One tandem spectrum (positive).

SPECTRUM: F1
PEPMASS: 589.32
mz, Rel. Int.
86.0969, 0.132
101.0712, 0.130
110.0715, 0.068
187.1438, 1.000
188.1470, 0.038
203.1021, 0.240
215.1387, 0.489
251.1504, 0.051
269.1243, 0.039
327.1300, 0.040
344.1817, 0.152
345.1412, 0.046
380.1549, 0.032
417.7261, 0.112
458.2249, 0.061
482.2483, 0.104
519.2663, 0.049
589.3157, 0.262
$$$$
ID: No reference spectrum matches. Formula: undetermined. Low-mass fragments fit 110.0715 C5H8N3+, 101.0712 C4H9N2O+, 86.0969 C5H12N+. It comes off at 204 s.

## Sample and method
Species: Homo sapiens
Acquired on: Q Exactive
Sample: material: feces; method: Q Exactive
Dataset: AMG SeedGrant
